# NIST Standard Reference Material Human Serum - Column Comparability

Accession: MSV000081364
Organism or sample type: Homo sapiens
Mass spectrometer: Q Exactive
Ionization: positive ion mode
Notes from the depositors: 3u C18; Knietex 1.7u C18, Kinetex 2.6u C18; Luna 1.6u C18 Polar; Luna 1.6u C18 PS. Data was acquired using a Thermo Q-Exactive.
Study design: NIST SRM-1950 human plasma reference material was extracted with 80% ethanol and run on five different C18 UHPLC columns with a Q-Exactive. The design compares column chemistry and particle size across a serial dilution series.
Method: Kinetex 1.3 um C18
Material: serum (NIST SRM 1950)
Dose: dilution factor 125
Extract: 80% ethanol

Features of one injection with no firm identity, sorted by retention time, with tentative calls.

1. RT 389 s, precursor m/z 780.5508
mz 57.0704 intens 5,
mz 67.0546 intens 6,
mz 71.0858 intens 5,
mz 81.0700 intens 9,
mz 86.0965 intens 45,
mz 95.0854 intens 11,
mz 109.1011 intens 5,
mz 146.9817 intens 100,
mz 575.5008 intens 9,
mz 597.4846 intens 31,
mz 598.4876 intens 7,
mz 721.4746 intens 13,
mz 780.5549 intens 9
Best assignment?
Likely formula C42H80NO8P ([M+Na]+, ion C42H80NNaO8P+). Estimated probability 0.88.
Annotated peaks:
57.0704 = C4H9+
67.0546 = C5H7+
71.0858 = C5H11+
81.0700 = C6H9+
86.0965 = C5H12N+
95.0854 = C7H11+
109.1011 = C8H13+
146.9817 = C2H5NaO4P+
721.4746 = C39H71NaO8P+ (loss of C3H9N)
780.5549 = precursor

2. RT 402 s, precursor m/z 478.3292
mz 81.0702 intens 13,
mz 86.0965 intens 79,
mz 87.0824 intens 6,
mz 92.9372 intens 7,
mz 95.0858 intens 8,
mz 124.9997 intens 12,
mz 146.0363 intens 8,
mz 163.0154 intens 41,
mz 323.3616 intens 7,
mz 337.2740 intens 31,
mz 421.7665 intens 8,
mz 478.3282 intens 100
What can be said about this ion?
Tentatively the lipid LPC 16:0 (C24H50NO7P, [M+H-H2O]+). Estimated probability 0.54.
Annotated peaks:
81.0702 = C6H9+
86.0965 = C5H12N+
95.0858 = C7H11+
124.9997 = C2H6O4P+
163.0154 = C5H8O4P+
337.2740 = C21H37O3+
478.3282 = precursor

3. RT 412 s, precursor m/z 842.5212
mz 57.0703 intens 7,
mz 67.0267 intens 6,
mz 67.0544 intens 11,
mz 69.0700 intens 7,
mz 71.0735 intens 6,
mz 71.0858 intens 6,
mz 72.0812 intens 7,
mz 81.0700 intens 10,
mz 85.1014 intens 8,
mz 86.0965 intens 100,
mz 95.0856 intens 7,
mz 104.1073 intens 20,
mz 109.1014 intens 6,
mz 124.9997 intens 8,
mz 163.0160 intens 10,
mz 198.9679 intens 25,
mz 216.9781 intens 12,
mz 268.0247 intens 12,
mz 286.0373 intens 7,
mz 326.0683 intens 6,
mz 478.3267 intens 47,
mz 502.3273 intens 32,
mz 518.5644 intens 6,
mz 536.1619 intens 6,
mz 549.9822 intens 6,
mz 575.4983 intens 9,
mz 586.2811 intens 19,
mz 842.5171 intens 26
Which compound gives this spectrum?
No formula scored well. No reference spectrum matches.

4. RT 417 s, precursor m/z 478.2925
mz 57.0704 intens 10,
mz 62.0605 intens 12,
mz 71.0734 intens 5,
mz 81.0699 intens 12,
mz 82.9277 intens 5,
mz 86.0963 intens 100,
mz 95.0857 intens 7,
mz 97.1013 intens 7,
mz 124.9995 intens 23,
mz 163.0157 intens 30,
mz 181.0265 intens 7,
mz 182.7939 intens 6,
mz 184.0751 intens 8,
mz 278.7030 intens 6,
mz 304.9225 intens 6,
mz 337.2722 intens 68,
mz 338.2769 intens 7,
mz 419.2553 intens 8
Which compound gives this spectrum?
Ion formula probably C23H45NO7P+. Estimated probability 0.77.
Annotated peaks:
57.0704 = C4H9+
62.0605 = C2H8NO+
81.0699 = C6H9+
86.0963 = C5H12N+
95.0857 = C7H11+
97.1013 = C7H13+
124.9995 = C2H6O4P+
163.0157 = C5H8O4P+
181.0265 = C5H10O5P+
184.0751 = C12H10NO+
337.2722 = C21H37O3+
419.2553 = C21H40O6P+ (loss of C2H5NO)

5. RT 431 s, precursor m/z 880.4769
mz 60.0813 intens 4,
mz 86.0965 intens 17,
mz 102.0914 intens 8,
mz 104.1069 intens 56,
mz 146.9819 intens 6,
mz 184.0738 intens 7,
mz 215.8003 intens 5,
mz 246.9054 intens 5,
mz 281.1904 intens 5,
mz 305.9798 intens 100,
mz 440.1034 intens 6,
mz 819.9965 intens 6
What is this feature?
No formula scored well. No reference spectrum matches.

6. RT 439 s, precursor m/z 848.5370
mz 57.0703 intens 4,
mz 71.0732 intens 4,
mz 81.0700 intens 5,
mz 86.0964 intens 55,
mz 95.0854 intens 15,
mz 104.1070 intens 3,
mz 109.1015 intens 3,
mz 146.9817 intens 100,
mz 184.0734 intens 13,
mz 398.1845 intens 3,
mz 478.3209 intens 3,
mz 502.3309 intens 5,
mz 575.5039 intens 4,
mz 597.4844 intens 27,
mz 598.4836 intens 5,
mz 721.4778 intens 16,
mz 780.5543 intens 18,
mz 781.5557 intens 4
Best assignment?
No formula scored well. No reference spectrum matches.

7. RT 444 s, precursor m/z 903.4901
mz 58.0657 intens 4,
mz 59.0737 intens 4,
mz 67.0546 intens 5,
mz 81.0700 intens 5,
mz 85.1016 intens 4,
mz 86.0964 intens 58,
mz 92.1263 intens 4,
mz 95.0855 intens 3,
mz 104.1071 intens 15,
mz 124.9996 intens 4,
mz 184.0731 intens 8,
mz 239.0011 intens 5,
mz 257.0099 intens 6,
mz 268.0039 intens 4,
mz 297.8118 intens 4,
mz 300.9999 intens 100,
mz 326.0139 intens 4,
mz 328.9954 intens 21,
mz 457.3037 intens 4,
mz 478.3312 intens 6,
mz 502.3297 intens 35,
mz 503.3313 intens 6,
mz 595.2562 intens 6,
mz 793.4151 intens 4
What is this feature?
No formula scored well. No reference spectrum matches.

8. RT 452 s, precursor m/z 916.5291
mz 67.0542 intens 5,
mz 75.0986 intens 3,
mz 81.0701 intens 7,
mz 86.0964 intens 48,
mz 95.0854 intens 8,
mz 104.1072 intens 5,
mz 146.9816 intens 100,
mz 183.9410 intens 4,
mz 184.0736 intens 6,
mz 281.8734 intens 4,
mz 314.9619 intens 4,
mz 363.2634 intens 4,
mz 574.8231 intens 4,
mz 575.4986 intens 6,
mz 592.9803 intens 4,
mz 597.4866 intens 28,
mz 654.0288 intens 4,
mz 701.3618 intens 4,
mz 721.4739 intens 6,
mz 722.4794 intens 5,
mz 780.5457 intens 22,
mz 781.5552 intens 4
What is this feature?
No formula scored well. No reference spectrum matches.

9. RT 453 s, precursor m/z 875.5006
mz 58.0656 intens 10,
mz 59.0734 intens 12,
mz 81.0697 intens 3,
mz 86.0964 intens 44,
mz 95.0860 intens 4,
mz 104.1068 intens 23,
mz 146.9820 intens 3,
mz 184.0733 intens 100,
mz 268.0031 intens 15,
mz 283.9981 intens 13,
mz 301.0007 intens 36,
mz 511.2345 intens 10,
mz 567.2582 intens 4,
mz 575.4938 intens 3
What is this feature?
No formula scored well. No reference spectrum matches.

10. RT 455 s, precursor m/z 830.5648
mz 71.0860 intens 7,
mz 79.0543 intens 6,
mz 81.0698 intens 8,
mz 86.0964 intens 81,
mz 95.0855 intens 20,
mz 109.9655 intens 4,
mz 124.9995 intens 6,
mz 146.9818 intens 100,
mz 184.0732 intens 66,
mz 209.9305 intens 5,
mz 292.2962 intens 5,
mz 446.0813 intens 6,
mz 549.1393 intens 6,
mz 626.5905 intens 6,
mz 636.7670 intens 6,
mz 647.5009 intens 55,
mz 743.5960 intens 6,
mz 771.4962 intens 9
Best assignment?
Likely formula C46H82NO8P ([M+Na]+, ion C46H82NNaO8P+). Estimated probability 0.89.
Annotated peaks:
71.0860 = C5H11+
79.0543 = C6H7+
81.0698 = C6H9+
86.0964 = C5H12N+
95.0855 = C7H11+
146.9818 = C2H5NaO4P+
292.2962 = C18H39NNa+
771.4962 = C43H73NaO8P+ (loss of C3H9N)

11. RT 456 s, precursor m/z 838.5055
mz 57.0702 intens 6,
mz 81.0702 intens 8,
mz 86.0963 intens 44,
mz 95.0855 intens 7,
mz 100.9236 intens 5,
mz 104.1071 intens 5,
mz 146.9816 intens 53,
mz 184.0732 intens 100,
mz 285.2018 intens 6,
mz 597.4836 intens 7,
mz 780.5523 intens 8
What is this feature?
No formula scored well. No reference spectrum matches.

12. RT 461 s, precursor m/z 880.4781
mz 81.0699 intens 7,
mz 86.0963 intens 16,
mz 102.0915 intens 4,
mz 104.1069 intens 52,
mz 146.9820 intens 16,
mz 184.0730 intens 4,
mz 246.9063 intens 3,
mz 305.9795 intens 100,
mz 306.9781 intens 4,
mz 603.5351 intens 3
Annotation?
No formula scored well. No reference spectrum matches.

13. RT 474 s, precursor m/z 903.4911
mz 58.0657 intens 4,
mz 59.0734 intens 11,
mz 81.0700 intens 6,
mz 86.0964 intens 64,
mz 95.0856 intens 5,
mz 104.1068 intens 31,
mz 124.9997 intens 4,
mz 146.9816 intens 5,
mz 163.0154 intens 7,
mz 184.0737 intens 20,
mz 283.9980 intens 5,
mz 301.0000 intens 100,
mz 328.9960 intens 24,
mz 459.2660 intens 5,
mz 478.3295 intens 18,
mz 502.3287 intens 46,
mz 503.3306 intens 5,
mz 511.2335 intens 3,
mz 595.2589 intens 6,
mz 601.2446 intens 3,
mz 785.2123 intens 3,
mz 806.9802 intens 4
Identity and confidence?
No formula scored well. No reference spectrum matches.

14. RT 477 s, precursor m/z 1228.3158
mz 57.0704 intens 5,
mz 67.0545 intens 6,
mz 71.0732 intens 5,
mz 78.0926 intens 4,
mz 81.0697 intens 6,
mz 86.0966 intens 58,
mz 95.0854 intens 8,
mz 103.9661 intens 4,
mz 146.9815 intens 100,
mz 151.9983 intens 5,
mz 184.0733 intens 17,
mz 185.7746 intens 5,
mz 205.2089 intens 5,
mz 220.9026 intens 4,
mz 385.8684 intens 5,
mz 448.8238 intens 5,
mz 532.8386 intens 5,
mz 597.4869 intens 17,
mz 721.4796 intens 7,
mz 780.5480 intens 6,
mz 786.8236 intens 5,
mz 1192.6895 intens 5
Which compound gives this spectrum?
No formula scored well. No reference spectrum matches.

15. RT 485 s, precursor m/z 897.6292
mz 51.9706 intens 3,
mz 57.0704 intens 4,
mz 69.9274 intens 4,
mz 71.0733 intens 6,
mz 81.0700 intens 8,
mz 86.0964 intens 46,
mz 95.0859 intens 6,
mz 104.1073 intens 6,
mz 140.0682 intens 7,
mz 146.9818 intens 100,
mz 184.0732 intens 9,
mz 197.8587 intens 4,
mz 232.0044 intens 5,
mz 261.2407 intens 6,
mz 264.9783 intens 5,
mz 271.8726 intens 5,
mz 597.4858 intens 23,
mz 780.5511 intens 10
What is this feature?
No formula scored well. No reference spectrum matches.

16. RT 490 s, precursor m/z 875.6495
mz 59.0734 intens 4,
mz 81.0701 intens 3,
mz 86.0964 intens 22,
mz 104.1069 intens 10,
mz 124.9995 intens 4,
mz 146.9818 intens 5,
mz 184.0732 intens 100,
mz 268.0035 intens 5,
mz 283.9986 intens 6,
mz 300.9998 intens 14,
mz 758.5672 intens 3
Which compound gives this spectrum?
No formula scored well. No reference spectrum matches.

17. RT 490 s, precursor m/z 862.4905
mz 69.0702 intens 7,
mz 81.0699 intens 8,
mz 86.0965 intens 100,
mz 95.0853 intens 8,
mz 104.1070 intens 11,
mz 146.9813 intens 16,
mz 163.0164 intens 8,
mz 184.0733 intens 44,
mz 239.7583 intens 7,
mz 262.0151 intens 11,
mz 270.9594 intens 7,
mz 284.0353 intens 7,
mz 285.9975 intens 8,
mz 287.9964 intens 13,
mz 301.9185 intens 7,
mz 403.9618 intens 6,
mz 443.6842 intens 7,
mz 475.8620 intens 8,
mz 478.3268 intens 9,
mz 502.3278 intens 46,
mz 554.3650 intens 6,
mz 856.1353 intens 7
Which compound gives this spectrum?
No formula scored well. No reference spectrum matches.

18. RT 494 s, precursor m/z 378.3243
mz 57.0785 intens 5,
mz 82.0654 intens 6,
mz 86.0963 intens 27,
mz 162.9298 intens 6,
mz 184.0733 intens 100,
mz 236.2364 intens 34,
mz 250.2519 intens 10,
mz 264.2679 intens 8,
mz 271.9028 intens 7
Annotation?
No formula scored well. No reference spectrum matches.

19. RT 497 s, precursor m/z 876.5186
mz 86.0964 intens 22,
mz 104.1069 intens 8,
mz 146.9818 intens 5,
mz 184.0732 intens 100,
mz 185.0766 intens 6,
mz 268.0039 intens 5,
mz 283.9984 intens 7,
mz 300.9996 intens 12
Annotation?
No formula scored well. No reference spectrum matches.
